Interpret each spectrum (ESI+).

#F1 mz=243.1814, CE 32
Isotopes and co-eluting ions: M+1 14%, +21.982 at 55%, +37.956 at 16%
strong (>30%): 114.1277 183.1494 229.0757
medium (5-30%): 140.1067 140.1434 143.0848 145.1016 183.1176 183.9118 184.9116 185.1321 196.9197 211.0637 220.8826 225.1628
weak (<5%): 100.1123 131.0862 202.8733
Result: By mass alone: 140.1434 C9H18N+, 114.1277 C7H16N+. Formula: undetermined. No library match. It comes off at 10.1 min.

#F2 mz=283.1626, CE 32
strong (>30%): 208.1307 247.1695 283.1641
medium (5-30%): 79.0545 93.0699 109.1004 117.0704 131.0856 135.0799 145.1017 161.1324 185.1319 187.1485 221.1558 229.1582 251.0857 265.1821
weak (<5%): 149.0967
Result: Precursor loses C2H5NO2 to 208.1307. By mass alone: 79.0545 C6H7+. Formula: undetermined. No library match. The spectrum may be mixed. It comes off at 10.1 min.

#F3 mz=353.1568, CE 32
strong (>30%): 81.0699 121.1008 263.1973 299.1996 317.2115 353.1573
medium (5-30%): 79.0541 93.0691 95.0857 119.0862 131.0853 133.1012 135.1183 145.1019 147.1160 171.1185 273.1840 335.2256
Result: By mass alone: 145.1019 C11H13+, 133.1012 C10H13+, 131.0853 C10H11+, 121.1008 C9H13+, 119.0862 C9H11+, 95.0857 C7H11+, 81.0699 C6H9+, 79.0541 C6H7+. Formula: undetermined. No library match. The spectrum may be mixed. It comes off at 10.3 min.

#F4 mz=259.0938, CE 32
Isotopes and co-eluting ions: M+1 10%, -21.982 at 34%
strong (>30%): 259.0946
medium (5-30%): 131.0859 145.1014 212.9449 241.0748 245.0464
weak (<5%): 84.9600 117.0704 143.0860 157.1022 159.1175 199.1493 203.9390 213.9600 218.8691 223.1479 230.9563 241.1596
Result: Ion formula C13H16NaO4+; adduct and structure open. This ion alone may not settle the call. It comes off at 10.3 min.

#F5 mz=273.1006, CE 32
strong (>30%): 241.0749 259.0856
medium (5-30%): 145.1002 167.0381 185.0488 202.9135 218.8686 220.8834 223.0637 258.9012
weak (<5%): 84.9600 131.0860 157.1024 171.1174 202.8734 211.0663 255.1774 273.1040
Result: Likely metal adduct ion. The spectrum may be mixed. It comes off at 10.3 min.

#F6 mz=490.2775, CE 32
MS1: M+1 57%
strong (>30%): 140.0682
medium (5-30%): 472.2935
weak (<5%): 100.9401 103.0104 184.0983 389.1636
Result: Ion formula probably C25H41NNaO7+. It comes off at 10.4 min.

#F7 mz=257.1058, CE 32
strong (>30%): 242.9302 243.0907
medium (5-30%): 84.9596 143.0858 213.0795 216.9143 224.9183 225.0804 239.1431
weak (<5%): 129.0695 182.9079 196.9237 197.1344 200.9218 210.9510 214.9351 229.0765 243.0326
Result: Formula: undetermined. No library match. The spectrum may be mixed. It comes off at 10.5 min.

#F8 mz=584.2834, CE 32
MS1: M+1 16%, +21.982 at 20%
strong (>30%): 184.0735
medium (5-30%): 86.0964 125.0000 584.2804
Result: Candidate ion formulas, none certain: C25H47NO12P+, score 0.73. Assuming C25H47NO12P+: main product ions: 184.0735 C5H15NO4P+, 86.0964 C5H12N+. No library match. It comes off at 10.5 min.

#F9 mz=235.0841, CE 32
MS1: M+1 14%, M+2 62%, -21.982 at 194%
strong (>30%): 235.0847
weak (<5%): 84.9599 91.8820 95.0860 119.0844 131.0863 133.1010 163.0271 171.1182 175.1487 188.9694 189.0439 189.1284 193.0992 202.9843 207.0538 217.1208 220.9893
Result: Precursor loses C2H4 to 207.0538. Ion formula C13H12N2NaO+; adduct and structure open. This ion alone may not settle the call. It comes off at 10.7 min.

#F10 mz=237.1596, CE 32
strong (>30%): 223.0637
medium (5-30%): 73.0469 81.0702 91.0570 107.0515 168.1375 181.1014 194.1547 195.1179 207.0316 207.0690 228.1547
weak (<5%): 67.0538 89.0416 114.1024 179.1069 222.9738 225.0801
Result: Likely siloxane background ion. The spectrum may be mixed. It comes off at 10.7 min.

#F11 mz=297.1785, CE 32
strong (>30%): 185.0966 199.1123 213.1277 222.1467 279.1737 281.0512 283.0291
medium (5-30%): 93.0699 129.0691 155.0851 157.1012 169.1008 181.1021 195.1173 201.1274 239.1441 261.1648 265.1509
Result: Precursor loses C2H5NO2 to 222.1467. By mass alone: 93.0699 C7H9+. Formula: undetermined. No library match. The spectrum may be mixed. It comes off at 10.7 min.

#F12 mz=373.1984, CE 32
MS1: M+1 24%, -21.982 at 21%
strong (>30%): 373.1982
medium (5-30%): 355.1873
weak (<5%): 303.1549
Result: Precursor loses H2O to 355.1873. Ion C20H30NaO5+, likely [M+Na]+ of C20H30O5; structure open. It comes off at 10.9 min.
Structure candidates for C20H30O5 [M+Na]+, most likely first: C=CC1(C)CC(=O)C2(O)C(C)(O1)C(O)C=C1C(C)(C)CCC(O)C12C: 15%; CC(C)=CCC1C(=O)C(C(=O)C(C)C)C(=O)C1(O)C(=O)CCC(C)C: 12%; none of these: 73%

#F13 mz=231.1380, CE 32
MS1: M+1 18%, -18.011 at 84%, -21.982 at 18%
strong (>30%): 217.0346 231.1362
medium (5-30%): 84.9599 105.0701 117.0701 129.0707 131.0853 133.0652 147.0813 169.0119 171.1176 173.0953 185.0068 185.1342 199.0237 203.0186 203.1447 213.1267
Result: Precursor loses H2O to 213.1267, C2H4O2 to 171.1176. By mass alone: 171.1176 C13H15+, 131.0853 C10H11+, 117.0701 C9H9+, 105.0701 C8H9+. Formula: undetermined. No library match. It comes off at 11.0 min.

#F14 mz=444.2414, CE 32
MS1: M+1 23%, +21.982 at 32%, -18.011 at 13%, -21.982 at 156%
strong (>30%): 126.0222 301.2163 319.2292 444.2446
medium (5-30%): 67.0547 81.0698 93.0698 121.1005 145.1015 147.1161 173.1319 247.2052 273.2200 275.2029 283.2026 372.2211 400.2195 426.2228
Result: By mass alone: 145.1015 C11H13+, 93.0698 C7H9+, 81.0698 C6H9+, 67.0547 C5H7+. Formula: undetermined. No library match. It comes off at 11.1 min.

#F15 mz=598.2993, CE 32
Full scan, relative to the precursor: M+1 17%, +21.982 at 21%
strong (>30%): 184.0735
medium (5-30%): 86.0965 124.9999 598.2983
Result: Candidate ion formulas, none certain: C26H49NO12P+, score 0.62. Top candidate: [M+H]+ of C26H48NO12P. Assuming C26H49NO12P+: assigned ions: 184.0735 C5H15NO4P+, 124.9999 C2H6O4P+, 86.0965 C5H12N+. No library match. It comes off at 11.1 min.

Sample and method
Acquired on: Thermo Q Exactive HF-X Orbitrap
This injection: run type: pooled QC; material: Seminal plasma; chromatography: Reversed phase; Acquity UPLC HSS T3 C18 (100 x 2.1mm, 1.8um)
Study: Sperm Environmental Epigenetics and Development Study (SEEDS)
